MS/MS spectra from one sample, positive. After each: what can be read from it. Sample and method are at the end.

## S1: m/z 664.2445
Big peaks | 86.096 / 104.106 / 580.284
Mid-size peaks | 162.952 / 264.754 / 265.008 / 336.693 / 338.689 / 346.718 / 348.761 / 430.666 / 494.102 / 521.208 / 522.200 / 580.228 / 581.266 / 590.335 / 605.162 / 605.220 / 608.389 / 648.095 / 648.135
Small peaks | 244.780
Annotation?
Low-mass fragments fit 104.106 C5H14NO+, 86.096 C5H12N+. Commonly read as 104.106 (choline), 86.096 (leucine or isoleucine immonium), though other structures fit. RT = 708 s

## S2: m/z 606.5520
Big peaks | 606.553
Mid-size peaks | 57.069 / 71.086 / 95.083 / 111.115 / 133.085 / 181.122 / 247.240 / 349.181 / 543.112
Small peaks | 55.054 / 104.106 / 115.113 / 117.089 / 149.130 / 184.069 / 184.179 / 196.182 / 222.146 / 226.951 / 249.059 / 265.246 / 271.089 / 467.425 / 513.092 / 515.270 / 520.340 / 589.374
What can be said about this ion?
Low-mass fragments fit 115.113 C7H15O+, 71.086 C5H11+, 57.069 C4H9+, 55.054 C4H7+. RT = 1136 s

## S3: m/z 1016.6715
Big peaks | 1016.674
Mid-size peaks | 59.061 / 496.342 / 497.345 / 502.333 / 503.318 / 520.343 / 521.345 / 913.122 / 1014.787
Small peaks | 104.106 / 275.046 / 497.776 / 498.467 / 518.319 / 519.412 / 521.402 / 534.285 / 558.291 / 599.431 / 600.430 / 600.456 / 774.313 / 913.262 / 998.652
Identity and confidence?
Low-mass fragments fit 104.106 C5H14NO+, 59.061 C2H7N2+. Commonly read as 104.106 (choline), though other structures fit. RT = 759 s

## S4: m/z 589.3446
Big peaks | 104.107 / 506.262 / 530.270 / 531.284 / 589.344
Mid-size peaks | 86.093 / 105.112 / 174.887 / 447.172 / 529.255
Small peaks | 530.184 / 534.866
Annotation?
Precursor loses C3H9N to 530.270. Low-mass fragments fit 104.107 C5H14NO+. Commonly read as 104.107 (choline), though other structures fit. RT = 712 s

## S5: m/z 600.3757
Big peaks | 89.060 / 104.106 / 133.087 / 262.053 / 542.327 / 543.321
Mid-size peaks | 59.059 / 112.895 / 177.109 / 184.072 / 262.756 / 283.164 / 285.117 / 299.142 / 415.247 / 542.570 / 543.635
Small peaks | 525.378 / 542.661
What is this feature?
Low-mass fragments fit 133.087 C6H13O3+, 104.106 C5H14NO+, 89.060 C4H9O2+, 59.059 C2H7N2+. Commonly read as 133.087 (polyethylene glycol unit), 104.106 (choline), 89.060 (polyethylene glycol unit), though other structures fit. RT = 733 s

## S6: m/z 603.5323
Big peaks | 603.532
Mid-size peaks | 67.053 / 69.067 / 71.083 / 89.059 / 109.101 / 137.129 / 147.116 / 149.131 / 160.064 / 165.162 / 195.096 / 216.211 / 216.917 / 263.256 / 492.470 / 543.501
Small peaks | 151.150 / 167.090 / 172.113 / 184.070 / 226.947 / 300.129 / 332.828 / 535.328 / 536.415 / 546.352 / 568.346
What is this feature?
Low-mass fragments fit 147.116 C11H15+, 109.101 C8H13+, 89.059 C4H9O2+. Commonly read as 89.059 (polyethylene glycol unit), though other structures fit. RT = 914 s

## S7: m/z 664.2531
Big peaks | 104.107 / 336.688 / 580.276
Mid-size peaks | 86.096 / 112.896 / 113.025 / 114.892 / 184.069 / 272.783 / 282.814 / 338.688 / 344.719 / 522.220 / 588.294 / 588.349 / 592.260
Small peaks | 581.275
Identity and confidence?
Low-mass fragments fit 104.107 C5H14NO+, 86.096 C5H12N+. Commonly read as 104.107 (choline), 86.096 (leucine or isoleucine immonium), though other structures fit. RT = 701 s

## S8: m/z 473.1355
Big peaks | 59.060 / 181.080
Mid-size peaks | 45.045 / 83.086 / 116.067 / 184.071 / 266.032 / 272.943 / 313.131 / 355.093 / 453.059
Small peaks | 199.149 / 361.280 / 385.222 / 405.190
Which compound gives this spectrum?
Low-mass fragments fit 83.086 C6H11+, 59.060 C2H7N2+. Candidate ion formulas, none certain: C21H26N2NaO7S+ 0.16. RT = 1239 s

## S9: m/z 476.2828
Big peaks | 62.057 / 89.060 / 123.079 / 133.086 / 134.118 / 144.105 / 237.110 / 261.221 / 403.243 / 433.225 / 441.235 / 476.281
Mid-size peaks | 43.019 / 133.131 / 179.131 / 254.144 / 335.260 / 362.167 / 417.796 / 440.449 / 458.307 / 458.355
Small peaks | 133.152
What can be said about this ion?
Low-mass fragments fit 134.118 C6H16NO2+, 89.060 C4H9O2+, 43.019 C2H3O+. Commonly read as 89.060 (polyethylene glycol unit), though other structures fit. RT = 907 s

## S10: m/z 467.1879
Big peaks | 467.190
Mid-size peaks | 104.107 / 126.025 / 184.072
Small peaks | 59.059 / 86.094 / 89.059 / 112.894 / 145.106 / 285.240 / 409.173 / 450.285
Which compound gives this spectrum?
Low-mass fragments fit 104.107 C5H14NO+, 89.059 C4H9O2+, 59.059 C2H7N2+. Commonly read as 104.107 (choline), though other structures fit. RT = 639 s

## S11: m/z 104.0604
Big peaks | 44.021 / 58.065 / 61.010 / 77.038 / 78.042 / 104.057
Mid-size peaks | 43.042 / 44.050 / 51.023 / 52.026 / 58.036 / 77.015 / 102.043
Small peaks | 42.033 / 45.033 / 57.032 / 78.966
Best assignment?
Low-mass fragments fit 77.038 C6H5+, 51.023 C4H3+. RT = 1143 s

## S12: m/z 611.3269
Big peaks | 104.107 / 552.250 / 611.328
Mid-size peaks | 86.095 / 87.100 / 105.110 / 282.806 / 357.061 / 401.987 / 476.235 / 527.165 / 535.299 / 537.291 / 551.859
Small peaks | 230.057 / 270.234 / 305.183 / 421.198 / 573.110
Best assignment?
Precursor loses C3H9N to 552.250. Low-mass fragments fit 104.107 C5H14NO+, 86.095 C5H12N+. Commonly read as 104.107 (choline), though other structures fit. RT = 711 s

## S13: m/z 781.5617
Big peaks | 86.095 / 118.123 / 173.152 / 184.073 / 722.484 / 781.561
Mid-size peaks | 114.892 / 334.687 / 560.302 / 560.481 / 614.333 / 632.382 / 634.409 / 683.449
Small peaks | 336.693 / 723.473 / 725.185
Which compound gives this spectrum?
Precursor loses C3H9N to 722.484. Low-mass fragments fit 118.123 C6H16NO+, 86.095 C5H12N+. RT = 636 s

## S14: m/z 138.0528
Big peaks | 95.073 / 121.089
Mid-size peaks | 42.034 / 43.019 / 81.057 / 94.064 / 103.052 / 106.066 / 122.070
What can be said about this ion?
Composition C5H9NNaO2+; not identified further. This ion alone may not settle the call. RT = 1417 s

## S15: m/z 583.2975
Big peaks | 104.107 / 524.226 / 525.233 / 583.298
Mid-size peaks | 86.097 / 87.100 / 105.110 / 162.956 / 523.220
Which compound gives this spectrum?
Ion formula probably C28H50KNO7P+. What was isolated is the M+1 isotope of that ion. Estimated probability 0.51. RT = 668 s

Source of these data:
Source: Homo sapiens
Mass spectrometer: 6545 Q-TOF LC/MS
Run details: dose: 10 uL injection
Data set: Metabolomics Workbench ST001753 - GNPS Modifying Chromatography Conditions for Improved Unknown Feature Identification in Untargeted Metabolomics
